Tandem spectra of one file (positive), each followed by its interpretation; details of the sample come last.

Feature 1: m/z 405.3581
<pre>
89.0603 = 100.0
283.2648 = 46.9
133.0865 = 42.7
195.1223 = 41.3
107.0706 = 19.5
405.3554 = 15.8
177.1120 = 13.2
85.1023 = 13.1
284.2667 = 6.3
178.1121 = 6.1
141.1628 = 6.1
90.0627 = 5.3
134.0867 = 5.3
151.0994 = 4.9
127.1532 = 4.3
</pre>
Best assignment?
Tentatively 2-[2-[2-(2-pentadecoxyethoxy)ethoxy]ethoxy]ethanol, CCCCCCCCCCCCCCCOCCOCCOCCOCCO or a related isomer (C23H48O5, [M+H]+). Elutes at 360 s.
Assigned peaks: 85.1023 C6H13+ | 107.0706 C4H11O3+ | 195.1223 C8H19O5+ | 405.3554 precursor
Chance of each structure for C23H48O5 [M+H]+: 2-[2-[2-(2-pentadecoxyethoxy)ethoxy]ethoxy]ethanol, CCCCCCCCCCCCCCCOCCOCCOCCOCCO, p=0.66 | other, p=0.34

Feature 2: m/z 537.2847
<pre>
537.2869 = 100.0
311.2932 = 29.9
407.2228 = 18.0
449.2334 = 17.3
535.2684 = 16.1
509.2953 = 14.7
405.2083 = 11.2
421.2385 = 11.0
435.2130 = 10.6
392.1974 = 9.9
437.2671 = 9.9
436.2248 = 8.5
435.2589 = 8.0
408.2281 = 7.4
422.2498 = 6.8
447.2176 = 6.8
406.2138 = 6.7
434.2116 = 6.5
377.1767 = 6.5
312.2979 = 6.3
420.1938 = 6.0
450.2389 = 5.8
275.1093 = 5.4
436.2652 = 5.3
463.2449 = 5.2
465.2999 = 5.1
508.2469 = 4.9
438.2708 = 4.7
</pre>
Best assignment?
Ion formula probably C33H37N4O3+. This scan alone may not settle the call. Elutes at 391 s.
Assigned peaks: 377.1767 C25H21N4+ loss of C8H16O3 | 392.1974 C23H26N3O3+ loss of C10H11N | 405.2083 C27H25N4+ loss of C6H12O3 | 406.2138 C24H28N3O3+ loss of C9H9N | 407.2228 C27H27N4+ loss of C6H10O3 | 420.1938 C27H24N4O+• | 421.2385 C28H29N4+ loss of C5H8O3 | 422.2498 C30H32NO+ loss of C3H5N3O2 | 434.2116 C30H28NO2+ loss of C3H9N3O | 435.2589 C31H33NO+• | 436.2248 C28H28N4O+• | 436.2652 C31H34NO+ loss of C2H3N3O2 | 447.2176 C29H27N4O+ loss of C4H10O2 | 449.2334 C29H29N4O+ loss of C4H8O2 | 465.2999 C31H37N4+ loss of C2O3 | 508.2469 C31H32N4O3+• | 509.2953 C32H37N4O2+ loss of CO | 537.2869 precursor

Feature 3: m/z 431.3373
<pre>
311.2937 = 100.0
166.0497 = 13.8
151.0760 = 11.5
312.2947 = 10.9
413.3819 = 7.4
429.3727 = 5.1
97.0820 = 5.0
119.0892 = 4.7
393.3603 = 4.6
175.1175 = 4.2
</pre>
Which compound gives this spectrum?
Ion formula probably C24H47O6+. Elutes at 403 s.
Assigned peaks: 151.0760 C9H11O2+ | 311.2937 C20H39O2+ loss of C4H8O4

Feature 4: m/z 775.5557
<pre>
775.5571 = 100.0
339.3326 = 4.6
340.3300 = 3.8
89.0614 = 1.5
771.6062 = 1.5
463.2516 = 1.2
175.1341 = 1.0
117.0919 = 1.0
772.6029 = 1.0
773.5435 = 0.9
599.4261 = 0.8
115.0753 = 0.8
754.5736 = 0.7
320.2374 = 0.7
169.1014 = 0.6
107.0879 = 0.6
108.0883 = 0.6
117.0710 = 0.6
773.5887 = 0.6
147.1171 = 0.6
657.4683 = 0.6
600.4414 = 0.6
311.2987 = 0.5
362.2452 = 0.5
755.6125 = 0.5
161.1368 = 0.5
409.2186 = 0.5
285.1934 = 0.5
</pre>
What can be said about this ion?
Ion formula probably C40H80NaO12+. This scan alone may not settle the call. Elutes at 404 s.

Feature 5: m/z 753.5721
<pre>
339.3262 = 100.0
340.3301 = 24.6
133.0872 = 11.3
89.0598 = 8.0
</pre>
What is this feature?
Ion formula probably C40H81O12+. Elutes at 407 s.
Assigned peaks: 89.0598 C4H9O2+ | 133.0872 C6H13O3+ | 339.3262 C22H43O2+
Chance of each structure for C40H80O12 [M+H]+: CCCCCCCCCCCCCCCCCCCC(=O)OCCOCCOCCOCCOCCOCCOCCOCCOCCOCCO (in silico), p=0.20 | other, p=0.80

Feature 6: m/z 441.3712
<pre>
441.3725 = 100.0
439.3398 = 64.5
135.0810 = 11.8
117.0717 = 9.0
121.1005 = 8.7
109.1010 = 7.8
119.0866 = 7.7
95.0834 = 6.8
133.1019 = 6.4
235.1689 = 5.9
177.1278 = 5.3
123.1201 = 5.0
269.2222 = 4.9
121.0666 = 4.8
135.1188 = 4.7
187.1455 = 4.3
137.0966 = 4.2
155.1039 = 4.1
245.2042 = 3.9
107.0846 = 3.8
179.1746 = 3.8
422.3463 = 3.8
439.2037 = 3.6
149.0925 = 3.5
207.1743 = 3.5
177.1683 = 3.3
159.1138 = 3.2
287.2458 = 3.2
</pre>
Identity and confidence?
Ion formula probably C30H49O2+. This scan alone may not settle the call. Elutes at 413 s.

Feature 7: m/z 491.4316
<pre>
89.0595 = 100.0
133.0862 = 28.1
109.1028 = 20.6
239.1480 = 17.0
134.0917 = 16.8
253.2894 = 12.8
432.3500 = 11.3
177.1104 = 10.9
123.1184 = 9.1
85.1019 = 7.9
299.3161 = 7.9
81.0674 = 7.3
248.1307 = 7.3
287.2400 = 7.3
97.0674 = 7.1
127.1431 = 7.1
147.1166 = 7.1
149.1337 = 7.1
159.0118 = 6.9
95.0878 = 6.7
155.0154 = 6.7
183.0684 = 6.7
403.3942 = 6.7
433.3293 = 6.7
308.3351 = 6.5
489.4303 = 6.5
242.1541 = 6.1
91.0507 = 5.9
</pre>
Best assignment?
Ion formula probably C28H59O6+. Elutes at 420 s.
Assigned peaks: 85.1019 C6H13+ | 147.1166 C11H15+ | 149.1337 C11H17+ | 239.1480 C10H23O6+ | 253.2894 C18H37+
Chance of each structure for C28H58O6 [M+H]+: 2-[2-[2-[2-(2-octadecoxyethoxy)ethoxy]ethoxy]ethoxy]ethanol, CCCCCCCCCCCCCCCCCCOCCOCCOCCOCCOCCO, p=0.14 | CC(C)CCCCCCCCCCCCCCCC(O)COCCOCCOCCOCCO, p=0.03 | other, p=0.83

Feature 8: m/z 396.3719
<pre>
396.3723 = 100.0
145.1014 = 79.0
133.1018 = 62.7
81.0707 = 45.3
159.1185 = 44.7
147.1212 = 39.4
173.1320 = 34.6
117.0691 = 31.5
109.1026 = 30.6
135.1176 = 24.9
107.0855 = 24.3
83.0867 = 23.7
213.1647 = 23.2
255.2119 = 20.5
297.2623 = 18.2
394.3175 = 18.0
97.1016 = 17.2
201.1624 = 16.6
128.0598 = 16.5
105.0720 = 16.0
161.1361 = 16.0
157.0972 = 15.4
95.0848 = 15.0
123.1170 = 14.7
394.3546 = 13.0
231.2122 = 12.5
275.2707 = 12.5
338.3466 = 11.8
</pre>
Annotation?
Ion formula probably C29H47+. What was isolated is the M+1 isotope of that ion. Elutes at 439 s.

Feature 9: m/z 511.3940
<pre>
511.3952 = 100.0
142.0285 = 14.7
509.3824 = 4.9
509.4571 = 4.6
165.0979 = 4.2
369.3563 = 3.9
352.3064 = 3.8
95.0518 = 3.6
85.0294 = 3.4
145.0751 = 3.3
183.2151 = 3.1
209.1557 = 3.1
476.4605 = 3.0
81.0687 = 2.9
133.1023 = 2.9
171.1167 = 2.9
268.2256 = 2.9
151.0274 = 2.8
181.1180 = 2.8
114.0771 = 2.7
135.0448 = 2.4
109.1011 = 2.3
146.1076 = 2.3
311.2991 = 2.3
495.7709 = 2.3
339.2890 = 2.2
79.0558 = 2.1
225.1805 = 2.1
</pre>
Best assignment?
By mass alone: 171.1167 C13H15+, 133.1023 C10H13+, 109.1011 C8H13+, 85.0294 C4H5O2+. No formula scored well. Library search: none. Elutes at 440 s.

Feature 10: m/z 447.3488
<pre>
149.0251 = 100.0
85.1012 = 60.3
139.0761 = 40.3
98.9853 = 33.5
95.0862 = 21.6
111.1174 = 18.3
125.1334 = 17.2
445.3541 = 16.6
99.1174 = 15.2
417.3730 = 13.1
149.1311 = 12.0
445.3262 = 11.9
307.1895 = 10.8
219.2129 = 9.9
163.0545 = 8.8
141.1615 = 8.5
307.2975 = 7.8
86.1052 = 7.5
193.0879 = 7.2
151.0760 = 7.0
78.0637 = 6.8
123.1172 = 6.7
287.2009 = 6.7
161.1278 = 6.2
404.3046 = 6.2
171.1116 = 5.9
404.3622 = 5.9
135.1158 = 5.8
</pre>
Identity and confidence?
Ion formula probably C28H47O4+. Elutes at 486 s.

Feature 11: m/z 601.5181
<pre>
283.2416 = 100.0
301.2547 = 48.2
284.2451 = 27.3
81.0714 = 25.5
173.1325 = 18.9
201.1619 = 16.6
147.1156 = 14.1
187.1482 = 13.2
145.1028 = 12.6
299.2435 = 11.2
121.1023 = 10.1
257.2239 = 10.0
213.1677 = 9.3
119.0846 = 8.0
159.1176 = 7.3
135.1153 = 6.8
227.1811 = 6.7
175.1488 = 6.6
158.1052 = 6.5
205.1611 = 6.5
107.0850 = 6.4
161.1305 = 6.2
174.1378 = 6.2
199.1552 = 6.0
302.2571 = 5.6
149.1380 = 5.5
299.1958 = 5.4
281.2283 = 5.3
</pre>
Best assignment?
Ion formula probably C39H69O4+. Elutes at 490 s.
Assigned peaks: 107.0850 C8H11+ | 121.1023 C9H13+ | 159.1176 C12H15+ | 173.1325 C13H17+ | 175.1488 C13H19+ | 187.1482 C14H19+ | 227.1811 C17H23+ | 281.2283 C21H29+ | 283.2416 C21H31+ | 301.2547 C21H33O+

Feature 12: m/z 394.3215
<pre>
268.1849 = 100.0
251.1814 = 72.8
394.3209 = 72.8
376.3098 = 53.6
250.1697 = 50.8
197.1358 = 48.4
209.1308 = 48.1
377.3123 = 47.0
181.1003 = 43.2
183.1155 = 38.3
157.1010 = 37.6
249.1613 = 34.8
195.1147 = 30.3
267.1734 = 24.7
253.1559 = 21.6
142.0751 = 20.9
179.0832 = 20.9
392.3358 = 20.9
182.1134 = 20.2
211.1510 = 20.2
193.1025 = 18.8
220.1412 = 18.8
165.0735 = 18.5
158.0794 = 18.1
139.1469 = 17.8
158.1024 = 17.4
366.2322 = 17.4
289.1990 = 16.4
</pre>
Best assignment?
By mass alone: 157.1010 C12H13+. No formula scored well. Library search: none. Elutes at 491 s.

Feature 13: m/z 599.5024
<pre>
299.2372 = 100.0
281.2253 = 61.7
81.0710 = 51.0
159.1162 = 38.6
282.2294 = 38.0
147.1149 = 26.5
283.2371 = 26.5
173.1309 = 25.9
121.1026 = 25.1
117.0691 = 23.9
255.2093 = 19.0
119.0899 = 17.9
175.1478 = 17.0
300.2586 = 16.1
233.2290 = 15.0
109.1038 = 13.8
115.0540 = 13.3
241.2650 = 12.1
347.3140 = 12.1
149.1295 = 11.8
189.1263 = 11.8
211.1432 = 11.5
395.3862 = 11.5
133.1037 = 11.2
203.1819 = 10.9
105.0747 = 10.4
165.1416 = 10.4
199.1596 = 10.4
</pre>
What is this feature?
By mass alone: 121.1026 C9H13+, 115.0540 C9H7+, 81.0710 C6H9+. No formula scored well. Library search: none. Elutes at 496 s.

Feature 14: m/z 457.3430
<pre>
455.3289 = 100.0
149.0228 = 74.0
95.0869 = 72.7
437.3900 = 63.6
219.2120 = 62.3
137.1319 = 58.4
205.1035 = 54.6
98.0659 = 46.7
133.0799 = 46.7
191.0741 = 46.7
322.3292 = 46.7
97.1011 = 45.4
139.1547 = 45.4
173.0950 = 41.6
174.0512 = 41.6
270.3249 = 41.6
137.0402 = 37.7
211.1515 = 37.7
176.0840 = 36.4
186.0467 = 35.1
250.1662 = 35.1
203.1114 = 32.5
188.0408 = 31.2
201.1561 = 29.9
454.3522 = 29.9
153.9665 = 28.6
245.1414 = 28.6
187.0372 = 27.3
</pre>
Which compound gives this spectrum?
By mass alone: 97.1011 C7H13+, 95.0869 C7H11+. No formula scored well. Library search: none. Elutes at 498 s.

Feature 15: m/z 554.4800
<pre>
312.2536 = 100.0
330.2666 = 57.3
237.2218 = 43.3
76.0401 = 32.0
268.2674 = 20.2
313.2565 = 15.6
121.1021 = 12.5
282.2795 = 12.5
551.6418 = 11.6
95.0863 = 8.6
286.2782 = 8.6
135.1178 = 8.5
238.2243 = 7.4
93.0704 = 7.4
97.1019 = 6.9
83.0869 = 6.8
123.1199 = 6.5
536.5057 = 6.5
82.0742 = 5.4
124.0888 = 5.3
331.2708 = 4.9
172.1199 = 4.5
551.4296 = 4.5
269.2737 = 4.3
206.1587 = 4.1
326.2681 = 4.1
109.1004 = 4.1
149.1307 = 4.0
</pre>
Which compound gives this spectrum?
Tentatively CC(C)CCCCCCCCCCCC(=O)OC(CCCCCCCCCCC(C)C)CC(=O)NCC(=O)O or a related isomer (C33H63NO5, [M+H]+). Elutes at 505 s.
Assigned peaks: 76.0401 C2H6NO2+ | 93.0704 C7H9+ | 95.0863 C7H11+ | 97.1019 C7H13+ | 109.1004 C8H13+ | 121.1021 C9H13+ | 135.1178 C10H15+ | 237.2218 C16H29O+ | 282.2795 C18H36NO+ | 312.2536 C18H34NO3+ | 326.2681 C19H36NO3+ | 330.2666 C18H36NO4+
Chance of each structure for C33H63NO5 [M+H]+: Topostin B-553, CCCCCCCCCCCCCC(CC(=O)NCC(=O)O)OC(=O)CCCCCCCCCCCC(C)C, p=0.17 | CC(C)CCCCCCCCCCCC(=O)OC(CCCCCCCCCCC(C)C)CC(=O)NCC(=O)O, p=0.14 | other, p=0.69

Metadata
Organism or sample type: Homo sapiens
MS platform: maXis
Material: feces (swab extract)
Extract: 90% ethanol
Dataset: AMG 500 09202016
MassIVE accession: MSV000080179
